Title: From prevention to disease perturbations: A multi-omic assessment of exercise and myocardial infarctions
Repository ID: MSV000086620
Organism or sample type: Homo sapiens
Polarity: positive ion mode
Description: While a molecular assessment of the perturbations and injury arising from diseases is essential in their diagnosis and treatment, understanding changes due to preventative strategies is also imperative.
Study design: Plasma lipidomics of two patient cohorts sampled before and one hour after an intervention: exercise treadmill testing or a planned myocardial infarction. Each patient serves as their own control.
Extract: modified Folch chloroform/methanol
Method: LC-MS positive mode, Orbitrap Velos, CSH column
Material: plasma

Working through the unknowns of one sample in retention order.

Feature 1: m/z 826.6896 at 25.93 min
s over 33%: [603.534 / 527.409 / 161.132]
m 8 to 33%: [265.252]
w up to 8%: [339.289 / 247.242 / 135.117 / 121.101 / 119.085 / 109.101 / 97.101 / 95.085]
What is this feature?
Best ion formula, uncertain: C52H92NO6+.
Annotated peaks: 95.085 C7H11+; 97.101 C7H13+; 109.101 C8H13+; 119.085 C9H11+; 121.101 C9H13+; 135.117 C10H15+; 161.132 C12H17+; 247.242 C18H31+; 265.252 C18H33O+; 339.289 C21H39O3+; 527.409 C34H55O4+; 603.534 C39H71O4+

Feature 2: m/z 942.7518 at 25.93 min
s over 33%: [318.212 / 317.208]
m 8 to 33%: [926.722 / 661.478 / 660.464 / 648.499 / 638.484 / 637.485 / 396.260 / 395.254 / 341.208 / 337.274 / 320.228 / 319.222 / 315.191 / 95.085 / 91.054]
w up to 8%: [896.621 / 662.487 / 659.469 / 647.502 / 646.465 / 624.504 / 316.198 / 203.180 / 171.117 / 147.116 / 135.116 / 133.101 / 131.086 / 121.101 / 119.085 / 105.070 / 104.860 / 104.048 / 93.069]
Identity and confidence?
Best ion formula, uncertain: C61H100NO6+.

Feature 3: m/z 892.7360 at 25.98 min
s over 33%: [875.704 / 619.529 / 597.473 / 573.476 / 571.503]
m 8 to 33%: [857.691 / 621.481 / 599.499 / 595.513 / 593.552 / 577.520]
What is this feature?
Best ion formula, uncertain: C57H98NO6+.

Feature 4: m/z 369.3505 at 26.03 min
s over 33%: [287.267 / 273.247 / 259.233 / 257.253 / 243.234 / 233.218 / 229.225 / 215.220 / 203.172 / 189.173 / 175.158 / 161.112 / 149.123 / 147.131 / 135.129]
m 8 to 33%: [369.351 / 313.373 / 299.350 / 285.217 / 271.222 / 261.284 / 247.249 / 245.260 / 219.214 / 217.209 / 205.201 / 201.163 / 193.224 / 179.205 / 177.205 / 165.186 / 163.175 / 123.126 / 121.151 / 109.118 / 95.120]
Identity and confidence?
Composition C27H45+; not identified further. This scan alone may not settle the call. Much of the strong signal is not assigned to this ion.

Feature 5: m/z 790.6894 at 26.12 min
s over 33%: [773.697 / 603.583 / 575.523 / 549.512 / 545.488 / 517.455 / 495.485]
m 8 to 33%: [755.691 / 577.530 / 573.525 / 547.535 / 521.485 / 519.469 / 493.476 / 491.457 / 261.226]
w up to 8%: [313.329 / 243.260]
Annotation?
Best ion formula, uncertain: C49H92NO6+.

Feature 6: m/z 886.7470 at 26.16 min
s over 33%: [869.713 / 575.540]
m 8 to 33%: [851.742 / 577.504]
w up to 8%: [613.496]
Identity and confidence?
C55H100NO7+; most likely C55H96O7 as [M+NH4]+. No structure assigned. This scan alone may not settle the call. Estimated probability 0.83.
Annotated peaks: 575.540 C38H71O3+; 577.504 C33H69O7+

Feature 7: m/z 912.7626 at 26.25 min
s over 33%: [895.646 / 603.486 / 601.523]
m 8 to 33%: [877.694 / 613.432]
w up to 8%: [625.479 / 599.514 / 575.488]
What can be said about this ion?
Best ion formula, uncertain: C57H102NO7+. This scan alone may not settle the call.

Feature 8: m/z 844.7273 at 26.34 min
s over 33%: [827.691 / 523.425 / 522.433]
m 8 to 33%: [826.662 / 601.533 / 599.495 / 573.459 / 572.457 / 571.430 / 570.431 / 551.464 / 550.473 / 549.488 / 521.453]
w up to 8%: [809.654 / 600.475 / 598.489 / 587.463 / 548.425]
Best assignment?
Best ion formula, uncertain: C53H96NO6+. What was isolated is the M+2 isotope of that ion.

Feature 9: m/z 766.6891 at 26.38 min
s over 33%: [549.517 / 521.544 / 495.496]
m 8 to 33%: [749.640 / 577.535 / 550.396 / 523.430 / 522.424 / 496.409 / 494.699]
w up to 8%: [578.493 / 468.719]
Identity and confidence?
Best ion formula, uncertain: C47H92NO6+. This scan alone may not settle the call.

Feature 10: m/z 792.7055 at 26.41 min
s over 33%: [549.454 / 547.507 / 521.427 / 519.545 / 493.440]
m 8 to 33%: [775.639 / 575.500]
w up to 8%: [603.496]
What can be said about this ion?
Best ion formula, uncertain: C49H94NO6+. Much of the strong signal is not assigned to this ion.

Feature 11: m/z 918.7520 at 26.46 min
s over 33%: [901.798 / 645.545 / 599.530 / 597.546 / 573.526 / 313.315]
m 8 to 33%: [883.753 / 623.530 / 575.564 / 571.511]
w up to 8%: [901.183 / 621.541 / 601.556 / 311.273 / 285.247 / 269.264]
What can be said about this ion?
Best ion formula, uncertain: C59H100NO6+.

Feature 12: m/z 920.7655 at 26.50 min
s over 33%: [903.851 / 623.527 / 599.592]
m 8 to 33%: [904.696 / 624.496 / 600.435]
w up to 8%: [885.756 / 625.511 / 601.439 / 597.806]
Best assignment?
Best ion formula, uncertain: C59H102NO6+.

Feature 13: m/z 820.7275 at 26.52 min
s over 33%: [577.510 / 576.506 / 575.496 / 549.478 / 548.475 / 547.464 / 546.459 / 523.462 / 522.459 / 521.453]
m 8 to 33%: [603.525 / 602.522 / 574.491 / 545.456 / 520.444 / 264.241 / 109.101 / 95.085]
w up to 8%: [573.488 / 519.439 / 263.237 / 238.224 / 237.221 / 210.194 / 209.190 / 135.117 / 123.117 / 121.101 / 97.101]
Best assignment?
Best ion formula, uncertain: C51H96NO6+. What was isolated is the M+2 isotope of that ion.

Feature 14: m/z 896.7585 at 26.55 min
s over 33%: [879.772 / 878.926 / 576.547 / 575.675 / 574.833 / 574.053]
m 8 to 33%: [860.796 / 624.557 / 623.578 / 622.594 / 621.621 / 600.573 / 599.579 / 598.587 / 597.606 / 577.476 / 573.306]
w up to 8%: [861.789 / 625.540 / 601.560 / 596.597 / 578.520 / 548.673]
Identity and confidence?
Best ion formula, uncertain: C57H100NO6+. What was isolated is the M+2 isotope of that ion.

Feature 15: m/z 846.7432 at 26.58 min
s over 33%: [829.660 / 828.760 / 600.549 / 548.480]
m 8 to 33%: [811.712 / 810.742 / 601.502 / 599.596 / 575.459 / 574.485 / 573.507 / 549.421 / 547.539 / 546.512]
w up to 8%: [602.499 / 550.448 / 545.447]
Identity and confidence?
Best ion formula, uncertain: C53H98NO6+. What was isolated is the M+2 isotope of that ion.

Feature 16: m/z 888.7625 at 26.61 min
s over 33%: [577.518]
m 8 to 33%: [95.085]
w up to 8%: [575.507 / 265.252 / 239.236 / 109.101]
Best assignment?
Best ion formula, uncertain: C55H102NO7+.
Annotated peaks: 95.085 C7H11+; 109.101 C8H13+; 239.236 C16H31O+; 265.252 C18H33O+; 577.518 C37H69O4+
